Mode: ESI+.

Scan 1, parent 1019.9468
93.0696,4[C7H9+] 95.0850,12[C7H11+] 109.1009,10[C8H13+] 121.1008,5[C9H13+] 123.1167,5[C9H15+] 135.1166,11[C10H15+] 147.1166,12[C11H15+] 149.1322,12[C11H17+] 161.1318,11[C12H17+] 175.1481,8[C13H19+]
189.1638,4[C14H21+] 201.1645,4 203.1788,5[C15H23+] 219.2103,4[C16H27+] 233.2262,4[C17H29+] 243.2092,4 259.2404,4 273.2558,4 287.2690,4 301.2891,4[C22H37+]
369.3508,34[C27H45+] 649.5836,4 689.6202,10[C48H81O2+] 697.6624,7[C51H85+] 703.6389,4[C49H83O2+] 737.6923,12[C54H89+] 743.6725,5 1019.9493,100[precursor]
Call: Likely formula C72H122O2 ([M+H]+, ion C72H123O2+). This scan alone may not settle the call. (p = 0.71). tR 29.0 min.
Candidates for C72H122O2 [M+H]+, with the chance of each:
  CC(C)CCCC(C)C1CCC2C3CC=C4CC(CCCCCCCCC=CCCCCCCCC(=O)OC5CCC6(C)C(=CCC7C6CCC6(C)C(C(C)CCCC(C)C)CCC76)C5)CCC4(C)C3CCC12C: 0.25
  none of these: 0.75

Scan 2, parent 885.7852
579.5379,14 601.5148,100[C37H70NaO4+] 602.5004,9 607.5803,8 629.5770,57 630.6183,6
Call: Ion formula probably C55H106NaO6+. tR 29.1 min.

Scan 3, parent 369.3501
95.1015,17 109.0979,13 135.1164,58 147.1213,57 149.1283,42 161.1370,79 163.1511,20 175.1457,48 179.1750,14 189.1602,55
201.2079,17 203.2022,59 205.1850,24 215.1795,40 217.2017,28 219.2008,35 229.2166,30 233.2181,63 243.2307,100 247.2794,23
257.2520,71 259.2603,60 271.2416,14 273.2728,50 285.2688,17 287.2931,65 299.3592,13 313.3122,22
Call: Ion formula probably C27H45+. This scan alone may not settle the call. Much of the strong signal is not assigned to this ion. tR 29.1 min.

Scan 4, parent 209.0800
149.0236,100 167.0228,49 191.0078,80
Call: Likely formula C11H12O4 ([M+H]+, ion C11H13O4+). Much of the strong signal is not assigned to this ion. tR 29.2 min.

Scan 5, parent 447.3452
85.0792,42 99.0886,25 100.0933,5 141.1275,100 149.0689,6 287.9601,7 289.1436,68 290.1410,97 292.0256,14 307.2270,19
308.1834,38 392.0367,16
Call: The ion is C28H47O4+. Much of the strong signal is not assigned to this ion. tR 29.2 min.

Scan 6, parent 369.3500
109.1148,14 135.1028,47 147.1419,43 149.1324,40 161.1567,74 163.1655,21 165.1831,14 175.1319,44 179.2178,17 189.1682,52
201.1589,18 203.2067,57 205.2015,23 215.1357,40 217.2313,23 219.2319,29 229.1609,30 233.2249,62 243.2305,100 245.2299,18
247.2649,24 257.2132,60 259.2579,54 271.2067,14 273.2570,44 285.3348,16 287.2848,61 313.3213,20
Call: Ion formula probably C27H45+. This scan alone may not settle the call. Much of the strong signal is not assigned to this ion. tR 29.3 min.

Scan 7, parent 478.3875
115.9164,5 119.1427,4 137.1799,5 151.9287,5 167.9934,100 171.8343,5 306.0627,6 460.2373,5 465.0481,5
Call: Ion formula probably C29H52NO4+. tR 29.3 min.

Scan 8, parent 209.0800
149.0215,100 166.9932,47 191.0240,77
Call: The ion is C11H13O4+. This scan alone may not settle the call. Much of the strong signal is not assigned to this ion. tR 29.4 min.

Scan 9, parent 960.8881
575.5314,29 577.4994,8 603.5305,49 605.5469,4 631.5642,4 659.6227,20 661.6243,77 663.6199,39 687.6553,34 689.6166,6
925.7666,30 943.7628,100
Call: The ion is C61H118NO6+. This scan alone may not settle the call. tR 29.4 min.

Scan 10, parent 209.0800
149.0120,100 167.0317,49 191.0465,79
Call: Ion formula probably C11H13O4+. This scan alone may not settle the call. Much of the strong signal is not assigned to this ion. tR 29.5 min.

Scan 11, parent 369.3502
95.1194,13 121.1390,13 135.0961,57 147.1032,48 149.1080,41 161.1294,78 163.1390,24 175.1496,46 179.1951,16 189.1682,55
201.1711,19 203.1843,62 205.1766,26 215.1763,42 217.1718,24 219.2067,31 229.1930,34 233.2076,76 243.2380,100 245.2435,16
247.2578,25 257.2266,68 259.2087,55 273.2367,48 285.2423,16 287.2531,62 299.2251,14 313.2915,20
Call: Ion formula probably C27H45+. This scan alone may not settle the call. Much of the strong signal is not assigned to this ion. tR 29.6 min.

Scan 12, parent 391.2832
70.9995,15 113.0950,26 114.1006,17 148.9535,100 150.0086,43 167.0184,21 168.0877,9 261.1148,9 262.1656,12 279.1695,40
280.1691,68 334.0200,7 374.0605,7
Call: Ion formula probably C24H39O4+. This scan alone may not settle the call. Much of the strong signal is not assigned to this ion. tR 29.6 min.

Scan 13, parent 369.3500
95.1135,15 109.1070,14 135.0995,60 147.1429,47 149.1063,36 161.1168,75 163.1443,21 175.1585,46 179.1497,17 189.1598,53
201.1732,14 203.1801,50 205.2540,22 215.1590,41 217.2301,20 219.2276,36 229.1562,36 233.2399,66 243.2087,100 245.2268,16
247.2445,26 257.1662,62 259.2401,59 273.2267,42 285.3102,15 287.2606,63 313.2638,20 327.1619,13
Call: Ion formula probably C27H45+. This scan alone may not settle the call. Much of the strong signal is not assigned to this ion. tR 29.7 min.

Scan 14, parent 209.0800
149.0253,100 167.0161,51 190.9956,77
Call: Ion formula probably C11H13O4+. Much of the strong signal is not assigned to this ion. tR 29.8 min.

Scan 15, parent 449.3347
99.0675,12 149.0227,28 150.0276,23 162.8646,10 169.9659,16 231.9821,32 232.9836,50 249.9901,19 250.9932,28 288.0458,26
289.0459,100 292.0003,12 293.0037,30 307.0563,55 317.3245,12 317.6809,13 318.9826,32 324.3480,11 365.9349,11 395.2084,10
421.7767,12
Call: Ion formula probably C26H45N2O4+. This scan alone may not settle the call. tR 29.8 min.

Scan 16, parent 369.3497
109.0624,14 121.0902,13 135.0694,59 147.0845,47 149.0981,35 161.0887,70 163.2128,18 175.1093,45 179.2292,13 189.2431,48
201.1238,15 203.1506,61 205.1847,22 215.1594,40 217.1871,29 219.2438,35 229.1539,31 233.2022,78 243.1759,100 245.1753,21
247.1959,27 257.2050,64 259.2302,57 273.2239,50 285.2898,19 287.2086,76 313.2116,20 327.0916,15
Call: Ion formula probably C27H45+. This scan alone may not settle the call. Much of the strong signal is not assigned to this ion. tR 29.9 min.

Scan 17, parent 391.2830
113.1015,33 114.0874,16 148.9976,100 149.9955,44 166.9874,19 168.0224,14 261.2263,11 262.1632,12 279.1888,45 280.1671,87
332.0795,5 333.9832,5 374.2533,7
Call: The ion is C24H39O4+. This scan alone may not settle the call. Much of the strong signal is not assigned to this ion. tR 30.0 min.

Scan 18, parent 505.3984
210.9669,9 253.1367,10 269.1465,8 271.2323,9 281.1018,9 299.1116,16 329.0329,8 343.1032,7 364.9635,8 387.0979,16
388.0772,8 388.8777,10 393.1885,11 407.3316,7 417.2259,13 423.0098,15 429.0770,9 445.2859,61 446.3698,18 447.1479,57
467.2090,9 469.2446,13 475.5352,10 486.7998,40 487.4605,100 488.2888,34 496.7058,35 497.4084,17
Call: Ion formula probably C30H53N2O4+. This scan alone may not settle the call. tR 30.0 min.

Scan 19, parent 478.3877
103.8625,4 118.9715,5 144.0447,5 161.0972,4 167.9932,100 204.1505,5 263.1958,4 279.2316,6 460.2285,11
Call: Ion formula probably C29H52NO4+. This scan alone may not settle the call. tR 30.0 min.

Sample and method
Organism: Homo sapiens
Instrument: LTQ Velos ETD
Preparation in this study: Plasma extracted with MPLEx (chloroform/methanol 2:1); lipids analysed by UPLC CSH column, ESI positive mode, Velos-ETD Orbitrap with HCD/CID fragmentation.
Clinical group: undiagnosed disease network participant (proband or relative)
Method: LC-MS/MS lipidomics, positive mode
Material: blood plasma
Title: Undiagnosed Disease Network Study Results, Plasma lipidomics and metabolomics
